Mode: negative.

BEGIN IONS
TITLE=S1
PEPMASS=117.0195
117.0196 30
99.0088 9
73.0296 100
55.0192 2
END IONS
[M-H]- of C4H6O4; a weak lead is Succinic acid, O=C(O)CCC(=O)O or something close to it. It comes off at 448 s. CE 77.
Candidates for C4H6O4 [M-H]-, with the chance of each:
Succinic acid, O=C(O)CCC(=O)O 0.47
something else 0.53
Peak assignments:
73.0296 C3H5O2- (loss of CO2)
99.0088 C4H3O3- (loss of H2O)
117.0196 C4H5O4- (precursor)

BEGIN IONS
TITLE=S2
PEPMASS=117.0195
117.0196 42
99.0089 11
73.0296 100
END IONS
[M-H]- of C4H6O4; best candidate, uncertain: Succinic acid, O=C(O)CCC(=O)O. It comes off at 452 s. CE 77.
Candidates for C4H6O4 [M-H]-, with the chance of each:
Succinic acid, O=C(O)CCC(=O)O 0.50
something else 0.50
Peak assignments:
73.0296 C3H5O2- (loss of CO2)
99.0089 C4H3O3- (loss of H2O)
117.0196 C4H5O4- (precursor)

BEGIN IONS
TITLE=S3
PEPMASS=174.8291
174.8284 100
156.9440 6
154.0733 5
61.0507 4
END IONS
Likely inorganic or metal-containing ion. This scan alone may not settle the call. It comes off at 447 s. CE 77.

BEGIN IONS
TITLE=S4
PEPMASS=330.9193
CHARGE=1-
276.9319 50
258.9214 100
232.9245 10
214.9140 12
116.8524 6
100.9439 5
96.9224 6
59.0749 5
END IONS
Likely inorganic or metal-containing ion. It comes off at 452 s. CE 77.

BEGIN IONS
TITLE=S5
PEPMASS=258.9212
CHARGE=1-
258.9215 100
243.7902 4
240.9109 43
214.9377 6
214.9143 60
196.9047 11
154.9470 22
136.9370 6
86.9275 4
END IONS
Likely inorganic or metal-containing ion. It comes off at 450 s. CE 77.

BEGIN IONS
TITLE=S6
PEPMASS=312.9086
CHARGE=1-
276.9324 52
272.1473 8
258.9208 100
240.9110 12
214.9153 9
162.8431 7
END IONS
Likely silver adduct ion: AgC8H4N3O2S-. It comes off at 450 s. CE 77.

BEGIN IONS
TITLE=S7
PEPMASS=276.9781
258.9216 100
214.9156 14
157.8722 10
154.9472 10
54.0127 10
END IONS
Likely inorganic or metal-containing ion. It comes off at 450 s. CE 77.

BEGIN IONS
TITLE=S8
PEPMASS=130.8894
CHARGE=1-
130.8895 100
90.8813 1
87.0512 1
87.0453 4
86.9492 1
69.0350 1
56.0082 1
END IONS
Unknown. It comes off at 454 s. CE 77.

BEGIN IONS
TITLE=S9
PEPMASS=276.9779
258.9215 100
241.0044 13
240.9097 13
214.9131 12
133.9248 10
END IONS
Likely inorganic or metal-containing ion. The spectrum may be mixed. It comes off at 447 s. CE 77.

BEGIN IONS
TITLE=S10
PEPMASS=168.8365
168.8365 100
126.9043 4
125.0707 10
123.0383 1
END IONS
Likely inorganic or metal-containing ion. This scan alone may not settle the call. It comes off at 452 s. CE 77.

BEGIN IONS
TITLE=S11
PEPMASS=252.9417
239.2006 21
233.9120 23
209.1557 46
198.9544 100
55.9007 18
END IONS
Likely inorganic or metal-containing ion. The spectrum may be mixed. It comes off at 448 s. CE 77.

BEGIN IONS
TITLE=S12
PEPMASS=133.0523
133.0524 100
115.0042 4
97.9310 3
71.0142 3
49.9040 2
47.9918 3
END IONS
Best ion formula, uncertain: C6H5N4-. The spectrum may be mixed. It comes off at 451 s. CE 77.

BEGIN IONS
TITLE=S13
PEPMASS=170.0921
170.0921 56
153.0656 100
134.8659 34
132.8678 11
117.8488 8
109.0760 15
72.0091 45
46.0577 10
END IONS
Losses from the precursor: NH3 to 153.0656. It comes off at 454 s. CE 77.

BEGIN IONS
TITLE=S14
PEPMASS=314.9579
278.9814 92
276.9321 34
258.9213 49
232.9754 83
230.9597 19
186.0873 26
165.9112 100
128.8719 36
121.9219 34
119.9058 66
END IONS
Likely inorganic or metal-containing ion. It comes off at 449 s. CE 77.

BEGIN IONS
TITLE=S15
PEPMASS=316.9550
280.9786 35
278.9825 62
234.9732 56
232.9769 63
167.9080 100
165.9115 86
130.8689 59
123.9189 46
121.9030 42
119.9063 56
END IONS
Likely inorganic or metal-containing ion. It comes off at 454 s. CE 77.

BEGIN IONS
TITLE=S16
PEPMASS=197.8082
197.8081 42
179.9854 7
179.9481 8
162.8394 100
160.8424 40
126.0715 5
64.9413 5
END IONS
Likely inorganic or metal-containing ion. It comes off at 452 s. CE 77.

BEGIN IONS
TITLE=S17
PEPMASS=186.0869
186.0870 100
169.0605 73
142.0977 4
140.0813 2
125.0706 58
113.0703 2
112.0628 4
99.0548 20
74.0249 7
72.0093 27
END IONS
Losses from the precursor: NH3 to 169.0605. It comes off at 450 s. CE 77.

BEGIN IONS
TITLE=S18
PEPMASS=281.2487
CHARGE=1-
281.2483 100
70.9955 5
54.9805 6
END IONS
Ion formula C18H33O2-; adduct and structure open. This scan alone may not settle the call. It comes off at 447 s. CE 77.

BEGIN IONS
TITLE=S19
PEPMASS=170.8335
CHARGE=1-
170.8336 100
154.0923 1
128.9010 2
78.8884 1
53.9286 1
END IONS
Likely inorganic or metal-containing ion. It comes off at 450 s. CE 77.

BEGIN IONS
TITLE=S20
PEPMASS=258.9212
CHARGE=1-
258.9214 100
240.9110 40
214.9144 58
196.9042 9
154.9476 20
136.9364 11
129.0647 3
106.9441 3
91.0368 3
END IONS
Likely inorganic or metal-containing ion. It comes off at 447 s. CE 77.

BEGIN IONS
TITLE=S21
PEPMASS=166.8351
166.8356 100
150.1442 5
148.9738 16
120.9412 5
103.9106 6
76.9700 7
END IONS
Likely inorganic or metal-containing ion. It comes off at 447 s. CE 77.

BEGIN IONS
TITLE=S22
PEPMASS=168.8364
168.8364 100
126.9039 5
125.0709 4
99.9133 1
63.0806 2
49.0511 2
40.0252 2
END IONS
Likely inorganic or metal-containing ion. This scan alone may not settle the call. It comes off at 448 s. CE 77.

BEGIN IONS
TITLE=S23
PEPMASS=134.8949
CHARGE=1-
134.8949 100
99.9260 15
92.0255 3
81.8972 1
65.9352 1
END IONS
Likely inorganic or metal-containing ion. It comes off at 453 s. CE 77.

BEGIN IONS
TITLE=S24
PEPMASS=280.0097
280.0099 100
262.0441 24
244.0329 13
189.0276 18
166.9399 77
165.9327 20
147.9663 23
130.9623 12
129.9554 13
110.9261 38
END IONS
Likely inorganic or metal-containing ion. It comes off at 447 s. CE 77.

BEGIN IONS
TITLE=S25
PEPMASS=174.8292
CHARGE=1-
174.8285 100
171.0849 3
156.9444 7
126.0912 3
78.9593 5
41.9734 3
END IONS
Likely inorganic or metal-containing ion. It comes off at 450 s. CE 77.

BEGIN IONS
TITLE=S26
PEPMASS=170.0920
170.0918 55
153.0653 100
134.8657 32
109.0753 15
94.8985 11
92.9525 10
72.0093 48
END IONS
Losses from the precursor: NH3 to 153.0653. It comes off at 450 s. CE 77.

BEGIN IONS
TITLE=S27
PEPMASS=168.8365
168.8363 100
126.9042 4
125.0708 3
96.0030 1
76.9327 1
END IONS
Likely inorganic or metal-containing ion. This scan alone may not settle the call. It comes off at 455 s. CE 77.

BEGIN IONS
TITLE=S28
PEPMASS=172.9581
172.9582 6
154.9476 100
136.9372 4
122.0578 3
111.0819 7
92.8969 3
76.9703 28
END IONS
Likely inorganic or metal-containing ion. This scan alone may not settle the call. The spectrum may be mixed. It comes off at 453 s. CE 77.

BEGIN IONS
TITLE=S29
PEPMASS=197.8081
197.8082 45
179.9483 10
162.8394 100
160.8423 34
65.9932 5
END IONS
Likely inorganic or metal-containing ion. This scan alone may not settle the call. It comes off at 448 s. CE 77.

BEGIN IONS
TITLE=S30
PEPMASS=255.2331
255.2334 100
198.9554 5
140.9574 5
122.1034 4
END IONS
Ion formula C16H31O2-; adduct and structure open. It comes off at 450 s. CE 77.

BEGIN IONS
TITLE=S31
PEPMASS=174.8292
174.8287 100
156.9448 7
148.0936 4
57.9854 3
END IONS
Likely inorganic or metal-containing ion. This scan alone may not settle the call. It comes off at 454 s. CE 77.

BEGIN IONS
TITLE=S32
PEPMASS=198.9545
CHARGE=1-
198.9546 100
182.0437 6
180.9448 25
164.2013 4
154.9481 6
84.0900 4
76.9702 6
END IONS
Likely inorganic or metal-containing ion. It comes off at 449 s. CE 77.

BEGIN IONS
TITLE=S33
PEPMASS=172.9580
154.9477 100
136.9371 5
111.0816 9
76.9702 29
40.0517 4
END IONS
Likely inorganic or metal-containing ion. This scan alone may not settle the call. The spectrum may be mixed. It comes off at 449 s. CE 77.

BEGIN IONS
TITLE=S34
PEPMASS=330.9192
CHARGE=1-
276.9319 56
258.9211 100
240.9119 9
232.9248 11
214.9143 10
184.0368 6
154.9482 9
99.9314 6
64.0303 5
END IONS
Likely inorganic or metal-containing ion. It comes off at 448 s. CE 77.

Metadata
Mass spectrometer: Thermo Orbitrap Exploris 240
Preparation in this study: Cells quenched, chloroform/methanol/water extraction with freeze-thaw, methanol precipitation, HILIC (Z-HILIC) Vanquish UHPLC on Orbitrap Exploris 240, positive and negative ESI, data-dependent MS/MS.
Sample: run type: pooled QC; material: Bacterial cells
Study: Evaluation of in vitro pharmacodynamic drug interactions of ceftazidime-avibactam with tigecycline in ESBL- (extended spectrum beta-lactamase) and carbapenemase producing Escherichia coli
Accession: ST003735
